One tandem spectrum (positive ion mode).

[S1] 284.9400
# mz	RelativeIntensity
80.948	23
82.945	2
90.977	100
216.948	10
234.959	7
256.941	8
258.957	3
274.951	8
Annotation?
Likely inorganic or metal-containing ion. Confidence 0.80. tR 0.6 min.

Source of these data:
Acquired on: Q-Exactive
Run type: blank
Data set: Pseudonitzschia Metabolomes
